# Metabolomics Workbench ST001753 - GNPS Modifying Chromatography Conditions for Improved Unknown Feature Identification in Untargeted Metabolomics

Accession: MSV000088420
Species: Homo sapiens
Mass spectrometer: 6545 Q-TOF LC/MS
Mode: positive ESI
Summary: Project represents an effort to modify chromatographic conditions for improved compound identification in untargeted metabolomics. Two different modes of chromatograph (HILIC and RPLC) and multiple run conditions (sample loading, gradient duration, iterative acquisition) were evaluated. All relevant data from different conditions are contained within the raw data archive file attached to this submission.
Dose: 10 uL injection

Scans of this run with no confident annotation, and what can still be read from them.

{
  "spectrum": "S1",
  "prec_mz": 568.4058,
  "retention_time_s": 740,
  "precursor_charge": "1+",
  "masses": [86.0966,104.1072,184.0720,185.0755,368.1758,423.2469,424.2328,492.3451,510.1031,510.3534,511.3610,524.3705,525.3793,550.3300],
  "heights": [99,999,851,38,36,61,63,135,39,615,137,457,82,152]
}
Low-mass fragments fit 104.1072 C5H14NO+, 86.0966 C5H12N+.

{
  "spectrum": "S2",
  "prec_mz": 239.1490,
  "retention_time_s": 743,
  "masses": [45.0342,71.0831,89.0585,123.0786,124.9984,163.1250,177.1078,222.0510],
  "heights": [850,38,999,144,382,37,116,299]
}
C10H23O6+; most likely C10H22O6 as [M+H]+. No structure assigned. This scan alone may not settle the call.
Assigned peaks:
45.0342 C2H5O+
89.0585 C4H9O2+
Candidates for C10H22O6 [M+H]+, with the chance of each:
pentaethylene glycol, OCCOCCOCCOCCOCCO (0.46)
none of these (0.54)

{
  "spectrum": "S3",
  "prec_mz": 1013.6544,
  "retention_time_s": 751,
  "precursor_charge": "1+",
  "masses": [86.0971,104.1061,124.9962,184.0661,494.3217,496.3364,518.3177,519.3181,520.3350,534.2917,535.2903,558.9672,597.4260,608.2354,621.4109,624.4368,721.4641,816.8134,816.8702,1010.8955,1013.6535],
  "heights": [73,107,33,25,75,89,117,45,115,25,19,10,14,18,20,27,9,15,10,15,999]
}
Tentative composition C48H100N2NaO14P2+. This ion alone may not settle the call.
Assigned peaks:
86.0971 C5H12N+
104.1061 C5H14NO+
1013.6535 precursor

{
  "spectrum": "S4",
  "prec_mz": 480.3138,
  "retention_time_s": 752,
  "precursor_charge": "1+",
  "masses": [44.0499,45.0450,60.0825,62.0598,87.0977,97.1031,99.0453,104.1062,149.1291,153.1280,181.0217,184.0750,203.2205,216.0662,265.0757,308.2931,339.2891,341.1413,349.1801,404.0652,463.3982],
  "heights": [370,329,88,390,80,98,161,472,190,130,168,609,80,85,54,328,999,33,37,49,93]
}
Low-mass fragments fit 153.1280 C10H17O+, 104.1062 C5H14NO+, 62.0598 C2H8NO+, 44.0499 C2H6N+.

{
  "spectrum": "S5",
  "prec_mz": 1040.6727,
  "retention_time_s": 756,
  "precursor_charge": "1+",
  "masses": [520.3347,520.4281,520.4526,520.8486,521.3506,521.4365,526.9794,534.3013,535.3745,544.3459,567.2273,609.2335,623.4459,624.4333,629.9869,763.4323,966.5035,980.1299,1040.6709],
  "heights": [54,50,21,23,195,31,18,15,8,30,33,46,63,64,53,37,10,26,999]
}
Tentative composition C52H101N2O14P2+. The selected precursor is its M+1 isotope peak.

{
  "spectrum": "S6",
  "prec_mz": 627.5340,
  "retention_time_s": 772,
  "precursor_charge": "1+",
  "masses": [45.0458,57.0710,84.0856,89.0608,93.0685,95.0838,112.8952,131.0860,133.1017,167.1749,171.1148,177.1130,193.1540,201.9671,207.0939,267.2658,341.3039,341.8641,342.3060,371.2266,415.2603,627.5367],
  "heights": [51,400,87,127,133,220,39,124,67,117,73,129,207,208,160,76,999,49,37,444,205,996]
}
Low-mass fragments fit 133.1017 C10H13+, 131.0860 C10H11+, 89.0608 C4H9O2+.

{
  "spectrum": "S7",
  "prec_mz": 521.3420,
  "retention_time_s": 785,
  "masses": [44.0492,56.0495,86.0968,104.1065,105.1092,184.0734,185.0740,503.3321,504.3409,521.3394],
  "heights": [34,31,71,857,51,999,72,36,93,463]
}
Low-mass fragments fit 104.1065 C5H14NO+, 86.0968 C5H12N+.

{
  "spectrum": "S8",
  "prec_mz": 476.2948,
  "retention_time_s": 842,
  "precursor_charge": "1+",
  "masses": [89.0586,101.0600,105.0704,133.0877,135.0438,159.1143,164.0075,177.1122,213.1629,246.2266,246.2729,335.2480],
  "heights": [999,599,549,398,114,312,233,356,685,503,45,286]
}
Low-mass fragments fit 105.0704 C8H9+, 89.0586 C4H9O2+.
